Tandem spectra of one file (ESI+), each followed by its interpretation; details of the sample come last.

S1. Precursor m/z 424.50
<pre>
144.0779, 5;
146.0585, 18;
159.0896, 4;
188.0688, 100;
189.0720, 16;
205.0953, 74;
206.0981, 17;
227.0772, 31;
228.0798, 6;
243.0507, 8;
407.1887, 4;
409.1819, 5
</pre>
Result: Reads as siloxane background ion. This scan alone may not settle the call. RT 376 s.

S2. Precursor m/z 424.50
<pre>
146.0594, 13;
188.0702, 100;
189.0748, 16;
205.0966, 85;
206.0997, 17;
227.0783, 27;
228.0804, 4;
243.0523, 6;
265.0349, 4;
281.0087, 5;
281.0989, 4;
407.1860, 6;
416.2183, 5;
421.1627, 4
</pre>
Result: Reads as siloxane background ion. This scan alone may not settle the call. RT 376 s.

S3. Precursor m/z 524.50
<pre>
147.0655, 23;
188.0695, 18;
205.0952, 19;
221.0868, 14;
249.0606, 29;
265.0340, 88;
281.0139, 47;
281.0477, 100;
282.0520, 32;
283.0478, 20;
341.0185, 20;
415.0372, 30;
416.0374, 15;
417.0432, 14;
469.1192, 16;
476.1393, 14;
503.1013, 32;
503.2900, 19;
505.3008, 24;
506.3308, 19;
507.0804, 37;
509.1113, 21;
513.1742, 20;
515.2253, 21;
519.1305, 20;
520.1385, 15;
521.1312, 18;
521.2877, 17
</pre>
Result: Reads as siloxane background ion. This scan alone may not settle the call. RT 378 s.

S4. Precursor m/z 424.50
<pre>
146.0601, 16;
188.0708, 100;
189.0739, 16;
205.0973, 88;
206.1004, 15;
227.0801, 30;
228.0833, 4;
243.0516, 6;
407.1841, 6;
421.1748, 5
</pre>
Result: Reads as siloxane background ion. This scan alone may not settle the call. RT 378 s.

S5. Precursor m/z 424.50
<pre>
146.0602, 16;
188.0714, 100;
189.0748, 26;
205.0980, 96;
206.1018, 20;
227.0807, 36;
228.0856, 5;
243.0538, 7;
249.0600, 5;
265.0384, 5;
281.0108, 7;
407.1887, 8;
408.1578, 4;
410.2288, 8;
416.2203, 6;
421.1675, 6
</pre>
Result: Reads as siloxane background ion. This scan alone may not settle the call. RT 379 s.

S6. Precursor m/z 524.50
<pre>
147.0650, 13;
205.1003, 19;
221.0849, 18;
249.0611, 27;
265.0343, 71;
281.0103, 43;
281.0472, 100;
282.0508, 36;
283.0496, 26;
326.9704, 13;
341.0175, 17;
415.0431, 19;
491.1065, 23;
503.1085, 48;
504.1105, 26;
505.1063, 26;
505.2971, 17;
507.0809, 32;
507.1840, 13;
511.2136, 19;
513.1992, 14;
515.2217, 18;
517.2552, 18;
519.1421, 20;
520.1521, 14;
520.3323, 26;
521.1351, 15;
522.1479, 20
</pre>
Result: Reads as siloxane background ion. This scan alone may not settle the call. RT 376 s.

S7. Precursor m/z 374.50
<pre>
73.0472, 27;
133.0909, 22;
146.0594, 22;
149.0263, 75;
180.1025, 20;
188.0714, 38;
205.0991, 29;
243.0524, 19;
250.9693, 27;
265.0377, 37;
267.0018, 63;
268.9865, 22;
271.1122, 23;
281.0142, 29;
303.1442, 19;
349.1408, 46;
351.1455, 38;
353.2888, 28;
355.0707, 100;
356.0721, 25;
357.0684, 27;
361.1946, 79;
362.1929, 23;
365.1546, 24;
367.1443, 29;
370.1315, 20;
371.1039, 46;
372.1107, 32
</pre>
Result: Reads as siloxane background ion. This scan alone may not settle the call. RT 375 s.

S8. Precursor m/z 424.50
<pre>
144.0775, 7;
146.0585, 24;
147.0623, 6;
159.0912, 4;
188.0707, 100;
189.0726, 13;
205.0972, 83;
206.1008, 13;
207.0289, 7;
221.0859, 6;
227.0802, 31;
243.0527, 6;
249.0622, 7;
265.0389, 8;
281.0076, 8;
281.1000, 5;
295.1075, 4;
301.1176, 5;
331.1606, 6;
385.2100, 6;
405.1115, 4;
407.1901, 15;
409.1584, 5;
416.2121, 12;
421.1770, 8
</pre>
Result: Reads as siloxane background ion. This scan alone may not settle the call. RT 375 s.

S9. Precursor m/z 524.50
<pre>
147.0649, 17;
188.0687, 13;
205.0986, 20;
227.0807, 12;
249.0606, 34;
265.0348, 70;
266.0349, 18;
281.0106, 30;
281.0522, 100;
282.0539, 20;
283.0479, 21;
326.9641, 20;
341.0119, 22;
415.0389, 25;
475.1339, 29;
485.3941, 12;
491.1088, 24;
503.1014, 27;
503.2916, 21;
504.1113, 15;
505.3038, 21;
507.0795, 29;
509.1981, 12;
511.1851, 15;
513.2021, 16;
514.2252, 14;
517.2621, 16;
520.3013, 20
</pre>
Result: Reads as siloxane background ion. This scan alone may not settle the call. RT 378 s.

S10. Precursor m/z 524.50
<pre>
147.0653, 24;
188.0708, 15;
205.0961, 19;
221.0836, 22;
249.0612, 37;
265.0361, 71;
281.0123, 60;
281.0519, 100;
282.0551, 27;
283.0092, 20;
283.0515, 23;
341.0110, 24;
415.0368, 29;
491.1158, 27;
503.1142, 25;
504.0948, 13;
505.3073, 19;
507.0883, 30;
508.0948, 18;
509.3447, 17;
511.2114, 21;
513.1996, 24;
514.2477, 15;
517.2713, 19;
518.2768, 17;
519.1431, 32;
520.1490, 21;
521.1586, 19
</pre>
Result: Reads as siloxane background ion. This scan alone may not settle the call. RT 377 s.

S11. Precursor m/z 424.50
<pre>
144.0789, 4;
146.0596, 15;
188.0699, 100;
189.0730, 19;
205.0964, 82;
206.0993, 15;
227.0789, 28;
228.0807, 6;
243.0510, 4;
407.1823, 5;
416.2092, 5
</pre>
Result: Reads as siloxane background ion. This scan alone may not settle the call. RT 378 s.

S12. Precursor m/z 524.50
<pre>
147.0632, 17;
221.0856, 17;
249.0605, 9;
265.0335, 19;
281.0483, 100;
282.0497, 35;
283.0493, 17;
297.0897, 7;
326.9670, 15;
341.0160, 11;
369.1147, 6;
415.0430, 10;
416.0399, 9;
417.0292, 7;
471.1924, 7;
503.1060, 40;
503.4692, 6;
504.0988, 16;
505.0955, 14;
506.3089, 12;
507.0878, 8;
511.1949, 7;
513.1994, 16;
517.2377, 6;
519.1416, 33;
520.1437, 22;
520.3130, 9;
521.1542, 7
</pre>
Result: Reads as siloxane background ion. RT 374 s.

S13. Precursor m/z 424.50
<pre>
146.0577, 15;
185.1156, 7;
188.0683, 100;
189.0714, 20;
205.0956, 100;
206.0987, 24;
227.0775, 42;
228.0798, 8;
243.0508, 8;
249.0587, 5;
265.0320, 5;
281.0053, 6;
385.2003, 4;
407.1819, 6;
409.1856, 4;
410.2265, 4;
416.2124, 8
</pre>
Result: Reads as siloxane background ion. This scan alone may not settle the call. RT 377 s.

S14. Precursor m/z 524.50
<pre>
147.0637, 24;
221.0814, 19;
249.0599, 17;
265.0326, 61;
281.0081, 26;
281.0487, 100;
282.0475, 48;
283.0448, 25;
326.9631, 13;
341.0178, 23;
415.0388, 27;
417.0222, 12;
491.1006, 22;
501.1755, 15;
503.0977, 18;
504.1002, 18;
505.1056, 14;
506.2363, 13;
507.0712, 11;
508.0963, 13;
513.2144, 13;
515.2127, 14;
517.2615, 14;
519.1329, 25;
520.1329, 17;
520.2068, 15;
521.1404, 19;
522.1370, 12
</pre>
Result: Reads as siloxane background ion. This scan alone may not settle the call. RT 375 s.

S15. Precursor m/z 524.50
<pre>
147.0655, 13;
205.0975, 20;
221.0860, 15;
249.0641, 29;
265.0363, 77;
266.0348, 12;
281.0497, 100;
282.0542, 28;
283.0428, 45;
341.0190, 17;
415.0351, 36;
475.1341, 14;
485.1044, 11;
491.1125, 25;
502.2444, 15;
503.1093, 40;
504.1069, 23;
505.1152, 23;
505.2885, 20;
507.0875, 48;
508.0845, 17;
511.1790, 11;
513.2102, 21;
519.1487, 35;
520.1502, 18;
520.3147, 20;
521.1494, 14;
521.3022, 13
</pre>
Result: Reads as siloxane background ion. This scan alone may not settle the call. RT 376 s.

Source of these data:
Organism or sample type: Homo sapiens
Instrument: TripleTOF 5600+
Study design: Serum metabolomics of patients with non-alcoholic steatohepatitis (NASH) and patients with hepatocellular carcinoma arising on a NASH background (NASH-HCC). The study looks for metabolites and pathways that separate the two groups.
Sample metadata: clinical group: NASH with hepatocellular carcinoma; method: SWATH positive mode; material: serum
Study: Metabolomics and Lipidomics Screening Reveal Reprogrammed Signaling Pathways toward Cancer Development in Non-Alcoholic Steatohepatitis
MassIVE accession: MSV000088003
